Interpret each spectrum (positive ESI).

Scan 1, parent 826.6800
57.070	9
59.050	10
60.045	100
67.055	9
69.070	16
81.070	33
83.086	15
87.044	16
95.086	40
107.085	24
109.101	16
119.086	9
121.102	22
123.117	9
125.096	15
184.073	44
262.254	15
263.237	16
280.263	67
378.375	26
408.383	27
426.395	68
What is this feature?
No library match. Formula: undetermined. Low-mass fragments fit 123.117 C9H15+, 119.086 C9H11+, 109.101 C8H13+, 107.085 C8H11+, 95.086 C7H11+, 87.044 C4H7O2+, 83.086 C6H11+, 81.070 C6H9+, 69.070 C5H9+, 67.055 C5H7+, 60.045 C2H6NO+, 59.050 C3H7O+, 57.070 C4H9+. It comes off at 6.7 min.

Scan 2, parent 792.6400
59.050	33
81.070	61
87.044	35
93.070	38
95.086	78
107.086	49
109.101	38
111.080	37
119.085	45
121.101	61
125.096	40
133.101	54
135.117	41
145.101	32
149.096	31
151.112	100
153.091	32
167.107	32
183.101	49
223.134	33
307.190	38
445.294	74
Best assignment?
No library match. Formula: undetermined. Low-mass fragments fit 145.101 C11H13+, 135.117 C10H15+, 119.085 C9H11+, 109.101 C8H13+, 107.086 C8H11+, 95.086 C7H11+, 93.070 C7H9+, 87.044 C4H7O2+, 81.070 C6H9+, 59.050 C3H7O+. It comes off at 6.6 min.

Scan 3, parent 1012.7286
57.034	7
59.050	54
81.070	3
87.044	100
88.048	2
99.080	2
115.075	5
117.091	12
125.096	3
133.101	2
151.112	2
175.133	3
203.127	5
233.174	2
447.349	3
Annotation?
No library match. Formula: undetermined. Low-mass fragments fit 87.044 C4H7O2+, 59.050 C3H7O+, 57.034 C3H5O+. It comes off at 6.6 min.

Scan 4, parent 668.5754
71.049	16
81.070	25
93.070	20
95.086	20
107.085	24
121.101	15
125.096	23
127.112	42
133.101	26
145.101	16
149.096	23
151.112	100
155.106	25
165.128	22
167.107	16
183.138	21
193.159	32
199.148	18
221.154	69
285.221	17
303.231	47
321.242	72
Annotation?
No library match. Ranked ion formulas (unconfirmed): C40H79NO4P+ 0.09. Low-mass fragments fit 145.101 C11H13+, 107.085 C8H11+, 95.086 C7H11+, 93.070 C7H9+, 81.070 C6H9+. It comes off at 6.8 min.

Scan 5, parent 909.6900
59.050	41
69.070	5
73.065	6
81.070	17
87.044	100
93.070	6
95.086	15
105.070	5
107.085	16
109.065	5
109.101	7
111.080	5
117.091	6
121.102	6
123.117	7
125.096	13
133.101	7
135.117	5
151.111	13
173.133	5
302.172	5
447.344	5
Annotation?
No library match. Formula: undetermined. Low-mass fragments fit 135.117 C10H15+, 123.117 C9H15+, 109.101 C8H13+, 107.085 C8H11+, 105.070 C8H9+, 95.086 C7H11+, 93.070 C7H9+, 87.044 C4H7O2+, 81.070 C6H9+, 69.070 C5H9+, 59.050 C3H7O+. It comes off at 7.2 min.

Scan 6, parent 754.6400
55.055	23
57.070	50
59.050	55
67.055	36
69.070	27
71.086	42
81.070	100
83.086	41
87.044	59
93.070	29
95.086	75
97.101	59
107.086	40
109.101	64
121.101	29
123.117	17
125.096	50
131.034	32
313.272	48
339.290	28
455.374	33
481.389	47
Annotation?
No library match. Formula: undetermined. Low-mass fragments fit 123.117 C9H15+, 109.101 C8H13+, 107.086 C8H11+, 97.101 C7H13+, 95.086 C7H11+, 93.070 C7H9+, 87.044 C4H7O2+, 83.086 C6H11+, 81.070 C6H9+, 71.086 C5H11+, 69.070 C5H9+, 67.055 C5H7+, 59.050 C3H7O+, 57.070 C4H9+, 55.055 C4H7+. It comes off at 7.0 min.

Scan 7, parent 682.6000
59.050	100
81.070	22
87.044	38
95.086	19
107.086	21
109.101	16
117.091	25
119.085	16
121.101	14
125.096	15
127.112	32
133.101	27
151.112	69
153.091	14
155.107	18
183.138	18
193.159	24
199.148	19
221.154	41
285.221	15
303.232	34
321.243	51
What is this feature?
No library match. Ranked ion formulas (unconfirmed): C41H80NO6+ 0.54. If right, neutral C41H76O6, [M+NH4]+. Under C41H80NO6+: fragments: 321.243 C20H33O3+, 303.232 C20H31O2+, 285.221 C20H29O+, 221.154 C14H21O2+, 199.148 C15H19+, 193.159 C13H21O+, 183.138 C11H19O2+, 155.107 C9H15O2+, 153.091 C9H13O2+, 151.112 C10H15O+, 127.112 C8H15O+, 119.085 C9H11+, 117.091 C6H13O2+, 109.101 C8H13+, 107.086 C8H11+, 95.086 C7H11+, 87.044 C4H7O2+, 81.070 C6H9+, 59.050 C3H7O+. It comes off at 7.0 min.

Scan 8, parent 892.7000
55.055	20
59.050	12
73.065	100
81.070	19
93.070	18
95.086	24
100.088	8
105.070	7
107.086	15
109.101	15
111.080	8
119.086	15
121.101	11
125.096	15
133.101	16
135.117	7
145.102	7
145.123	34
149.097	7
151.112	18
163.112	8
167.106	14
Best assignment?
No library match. Formula: undetermined. Low-mass fragments fit 149.097 C10H13O+, 145.102 C11H13+, 135.117 C10H15+, 119.086 C9H11+, 109.101 C8H13+, 107.086 C8H11+, 105.070 C8H9+, 95.086 C7H11+, 93.070 C7H9+, 81.070 C6H9+, 59.050 C3H7O+, 55.055 C4H7+. It comes off at 7.0 min.

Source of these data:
Organism or sample type: Homo sapiens
Instrument: Q Exactive
Study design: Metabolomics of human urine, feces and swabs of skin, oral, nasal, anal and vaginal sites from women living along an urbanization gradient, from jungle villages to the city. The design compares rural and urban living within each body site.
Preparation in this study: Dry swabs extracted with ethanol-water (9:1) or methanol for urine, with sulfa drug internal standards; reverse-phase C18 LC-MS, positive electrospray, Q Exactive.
Extract: ethanol-water (9:1)
Method: C18 positive ESI, Q Exactive
Material: vagina
Clinical group: healthy
Data set: Amerindians UrbanizationGradient
Accession: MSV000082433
